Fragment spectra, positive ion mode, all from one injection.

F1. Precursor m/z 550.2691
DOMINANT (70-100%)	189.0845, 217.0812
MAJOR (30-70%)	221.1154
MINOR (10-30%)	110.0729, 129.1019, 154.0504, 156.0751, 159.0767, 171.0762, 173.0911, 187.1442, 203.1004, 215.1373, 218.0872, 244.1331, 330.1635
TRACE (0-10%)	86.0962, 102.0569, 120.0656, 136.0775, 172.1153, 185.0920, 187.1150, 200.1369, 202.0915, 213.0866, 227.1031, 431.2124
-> Best ion formula, uncertain: C22H40N5O11+. Observed at 2.6 min.
Peak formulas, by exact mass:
- 86.0962: C5H12N+
- 120.0656: C4H10NO3+
- 129.1019: C6H13N2O+
- 154.0504: C7H8NO3+
- 159.0767: C6H11N2O3+
- 171.0762: C7H11N2O3+
- 173.0911: C7H13N2O3+
- 185.0920: C8H13N2O3+
- 187.1442: C9H19N2O2+
- 213.0866: C9H13N2O4+
- 217.0812: C8H13N2O5+
- 221.1154: C11H15N3O2+•
- 227.1031: C10H15N2O4+
- 244.1331: C15H18NO2+
- 431.2124: C18H31N4O8+

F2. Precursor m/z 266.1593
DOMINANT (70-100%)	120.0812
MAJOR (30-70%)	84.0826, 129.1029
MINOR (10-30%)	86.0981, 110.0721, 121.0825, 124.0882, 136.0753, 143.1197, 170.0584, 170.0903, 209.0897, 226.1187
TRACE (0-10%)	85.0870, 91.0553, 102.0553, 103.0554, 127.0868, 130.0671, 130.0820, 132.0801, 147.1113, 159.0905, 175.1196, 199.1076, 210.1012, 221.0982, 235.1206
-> Neutral losses: C6H12O6 to 86.0981. Small ions: 127.0868 C6H11N2O+, 120.0812 C8H10N+, 102.0553 C4H8NO2+. Often a marker: 120.0812 (phenylalanine immonium); isomers are possible. Observed at 2.6 min.

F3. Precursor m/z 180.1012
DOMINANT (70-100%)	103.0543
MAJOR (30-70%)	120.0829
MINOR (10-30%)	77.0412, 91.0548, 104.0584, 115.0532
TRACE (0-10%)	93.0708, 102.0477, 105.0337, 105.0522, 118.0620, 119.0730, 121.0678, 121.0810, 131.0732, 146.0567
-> Best ion formula, uncertain: C10H14NO2+. The call may need more than this one scan. Observed at 2.6 min.
Peak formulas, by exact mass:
- 91.0548: C7H7+
- 103.0543: C8H7+
- 105.0337: C7H5O+
- 115.0532: C9H7+

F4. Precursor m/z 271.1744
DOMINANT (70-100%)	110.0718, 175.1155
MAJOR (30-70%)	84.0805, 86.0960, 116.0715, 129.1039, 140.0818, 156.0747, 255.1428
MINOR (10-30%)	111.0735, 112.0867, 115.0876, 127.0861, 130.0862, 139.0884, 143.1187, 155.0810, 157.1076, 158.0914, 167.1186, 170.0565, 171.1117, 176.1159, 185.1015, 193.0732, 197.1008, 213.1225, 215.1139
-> Best ion formula, uncertain: C12H23N4O3+. This scan alone may not settle the call. Observed at 2.5 min.

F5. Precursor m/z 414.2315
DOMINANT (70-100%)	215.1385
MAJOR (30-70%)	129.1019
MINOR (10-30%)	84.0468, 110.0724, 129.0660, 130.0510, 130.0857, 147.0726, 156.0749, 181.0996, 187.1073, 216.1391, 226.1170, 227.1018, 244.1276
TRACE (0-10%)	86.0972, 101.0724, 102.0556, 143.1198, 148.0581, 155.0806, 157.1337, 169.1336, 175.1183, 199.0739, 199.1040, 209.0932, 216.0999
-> Best ion formula, uncertain: C18H32N5O6+. This scan alone may not settle the call. Observed at 2.5 min.
Peak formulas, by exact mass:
- 86.0972: C5H12N+
- 102.0556: C4H8NO2+
- 129.0660: C5H9N2O2+
- 129.1019: C6H13N2O+
- 130.0857: C6H12NO2+
- 155.0806: C7H11N2O2+
- 157.1337: C8H17N2O+
- 169.1336: C9H17N2O+
- 175.1183: C6H15N4O2+
- 187.1073: C8H15N2O3+
- 199.1040: C4H15N4O5+
- 215.1385: C10H19N2O3+
- 227.1018: C10H15N2O4+

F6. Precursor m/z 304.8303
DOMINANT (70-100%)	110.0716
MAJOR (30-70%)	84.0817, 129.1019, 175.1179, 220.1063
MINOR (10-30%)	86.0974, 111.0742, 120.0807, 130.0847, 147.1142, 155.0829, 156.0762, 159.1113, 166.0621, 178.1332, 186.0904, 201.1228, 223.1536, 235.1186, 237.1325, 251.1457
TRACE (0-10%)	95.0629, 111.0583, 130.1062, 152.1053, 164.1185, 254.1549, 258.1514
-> Unassigned. Observed at 2.6 min.

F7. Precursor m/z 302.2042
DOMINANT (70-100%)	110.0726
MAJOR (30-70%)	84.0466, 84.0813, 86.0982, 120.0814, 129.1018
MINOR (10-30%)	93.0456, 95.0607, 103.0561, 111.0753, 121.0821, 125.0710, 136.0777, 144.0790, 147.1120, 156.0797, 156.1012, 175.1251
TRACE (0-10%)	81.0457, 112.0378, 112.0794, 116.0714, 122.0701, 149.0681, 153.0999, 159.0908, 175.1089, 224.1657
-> Small ions: 147.1120 C6H15N2O2+, 95.0607 C5H7N2+. Observed at 2.6 min.

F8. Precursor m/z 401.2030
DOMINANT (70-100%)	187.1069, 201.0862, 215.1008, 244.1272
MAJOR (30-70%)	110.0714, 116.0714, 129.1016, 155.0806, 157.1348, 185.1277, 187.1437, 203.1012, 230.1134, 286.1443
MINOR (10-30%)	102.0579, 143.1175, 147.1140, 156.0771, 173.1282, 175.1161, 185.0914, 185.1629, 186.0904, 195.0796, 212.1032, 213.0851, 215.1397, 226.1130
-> Small ions: 173.1282 C8H17N2O2+, 143.1175 C7H15N2O+, 110.0714 C5H8N3+. Often a marker: 110.0714 (histidine immonium); isomers are possible. Observed at 2.5 min.

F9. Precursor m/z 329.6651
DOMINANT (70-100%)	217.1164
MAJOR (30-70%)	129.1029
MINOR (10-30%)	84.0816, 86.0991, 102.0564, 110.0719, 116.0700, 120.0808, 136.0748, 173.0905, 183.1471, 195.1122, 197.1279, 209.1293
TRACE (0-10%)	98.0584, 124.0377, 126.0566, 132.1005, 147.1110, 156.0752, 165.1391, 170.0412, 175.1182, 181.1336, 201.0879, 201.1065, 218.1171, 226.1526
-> Small ions: 120.0808 C8H10N+, 116.0700 C5H10NO2+. Often a marker: 120.0808 (phenylalanine immonium); isomers are possible. Observed at 2.5 min.

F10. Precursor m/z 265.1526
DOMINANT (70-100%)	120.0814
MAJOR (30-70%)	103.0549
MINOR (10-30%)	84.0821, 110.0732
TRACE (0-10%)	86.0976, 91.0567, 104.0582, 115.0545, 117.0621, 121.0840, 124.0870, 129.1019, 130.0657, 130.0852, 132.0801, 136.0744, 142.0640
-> [M+H]+ of C14H20N2O3; a weak lead is Phenylalanylvaline, CC(C)C(NC(=O)C(N)Cc1ccccc1)C(=O)O or something close to it. Observed at 2.7 min.
Possible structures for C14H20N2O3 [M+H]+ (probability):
- Phenylalanylvaline, CC(C)C(NC(=O)C(N)Cc1ccccc1)C(=O)O (60%)
- not listed (40%)
Peak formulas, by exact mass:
- 103.0549: C8H7+
- 115.0545: C9H7+
- 120.0814: C8H10N+
- 129.1019: C6H13N2O+
- 130.0657: C9H8N+
- 130.0852: C6H12NO2+
- 132.0801: C9H10N+
- 142.0640: C10H8N+

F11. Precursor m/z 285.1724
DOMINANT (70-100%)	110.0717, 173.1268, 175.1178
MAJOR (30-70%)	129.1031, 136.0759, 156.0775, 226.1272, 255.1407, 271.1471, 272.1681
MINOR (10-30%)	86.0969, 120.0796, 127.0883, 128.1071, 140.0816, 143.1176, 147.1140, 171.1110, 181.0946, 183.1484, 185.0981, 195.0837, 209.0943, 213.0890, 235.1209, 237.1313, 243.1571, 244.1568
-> Small ions: 143.1176 C7H15N2O+, 140.0816 C6H10N3O+, 136.0759 C8H10NO+, 128.1071 C7H14NO+, 86.0969 C5H12N+. Often a marker: 136.0759 (tyrosine immonium), 86.0969 (leucine or isoleucine immonium); isomers are possible. Observed at 2.5 min.

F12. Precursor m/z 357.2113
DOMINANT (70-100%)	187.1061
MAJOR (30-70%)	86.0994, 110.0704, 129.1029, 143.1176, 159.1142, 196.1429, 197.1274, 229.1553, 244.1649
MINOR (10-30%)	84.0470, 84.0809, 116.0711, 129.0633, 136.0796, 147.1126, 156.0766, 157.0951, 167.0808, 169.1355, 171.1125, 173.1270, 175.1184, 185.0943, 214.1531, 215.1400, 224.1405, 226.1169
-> Small ions: 171.1125 C8H15N2O2+, 156.0766 C6H10N3O2+, 147.1126 C6H15N2O2+, 143.1176 C7H15N2O+, 84.0809 C5H10N+. Often a marker: 84.0809 (lysine or pipecolate immonium); isomers are possible. Observed at 2.7 min.

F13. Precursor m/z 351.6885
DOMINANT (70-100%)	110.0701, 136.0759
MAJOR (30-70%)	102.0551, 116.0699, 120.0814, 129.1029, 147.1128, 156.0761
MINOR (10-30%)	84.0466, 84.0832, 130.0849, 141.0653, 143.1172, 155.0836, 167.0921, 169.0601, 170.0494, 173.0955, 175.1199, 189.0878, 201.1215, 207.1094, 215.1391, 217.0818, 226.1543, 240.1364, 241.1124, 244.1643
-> Small ions: 147.1128 C6H15N2O2+, 141.0653 C6H9N2O2+, 136.0759 C8H10NO+, 116.0699 C5H10NO2+, 102.0551 C4H8NO2+. Often a marker: 136.0759 (tyrosine immonium); isomers are possible. Observed at 2.5 min.

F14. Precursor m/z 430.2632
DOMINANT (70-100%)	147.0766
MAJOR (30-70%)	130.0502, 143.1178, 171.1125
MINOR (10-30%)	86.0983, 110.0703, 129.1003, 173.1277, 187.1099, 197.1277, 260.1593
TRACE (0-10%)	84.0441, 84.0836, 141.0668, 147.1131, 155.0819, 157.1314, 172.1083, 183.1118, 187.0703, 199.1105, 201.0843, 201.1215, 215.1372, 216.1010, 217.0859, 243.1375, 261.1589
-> Ion C19H36N5O6+, likely [M+H]+ of C19H35N5O6; structure open. Observed at 2.6 min.
Peak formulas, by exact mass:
- 84.0441: C4H6NO+
- 110.0703: C5H8N3+
- 130.0502: C5H8NO3+
- 143.1178: C7H15N2O+
- 147.0766: C5H11N2O3+
- 147.1131: C6H15N2O2+
- 155.0819: C7H11N2O2+
- 171.1125: C8H15N2O2+
- 172.1083: C7H14N3O2+
- 173.1277: C8H17N2O2+
- 183.1118: C9H15N2O2+
- 187.0703: C7H11N2O4+
- 187.1099: C11H13N3+•
- 197.1277: C10H17N2O2+
- 216.1010: C13H14NO2+
- 217.0859: C13H13O3+
- 243.1375: C16H19O2+
- 260.1593: C11H22N3O4+

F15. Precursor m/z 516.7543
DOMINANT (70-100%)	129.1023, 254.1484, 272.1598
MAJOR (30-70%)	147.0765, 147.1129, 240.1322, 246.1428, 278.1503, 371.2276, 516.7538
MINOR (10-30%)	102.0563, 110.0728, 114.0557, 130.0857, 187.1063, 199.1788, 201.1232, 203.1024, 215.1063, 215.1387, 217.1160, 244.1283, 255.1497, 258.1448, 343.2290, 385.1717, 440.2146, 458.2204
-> Small ions: 147.1129 C6H15N2O2+, 147.0765 C5H11N2O3+, 130.0857 C6H12NO2+, 129.1023 C6H13N2O+. Observed at 2.7 min.

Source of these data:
Species: Mus musculus
Instrument: maXis 4G
Preparation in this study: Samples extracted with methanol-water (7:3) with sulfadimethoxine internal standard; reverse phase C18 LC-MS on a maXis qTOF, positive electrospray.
Material: duodenum
Treatment: glycocholic acid gavage
Extract: methanol-water (7:3)
Study: Bile acids gavage experiment
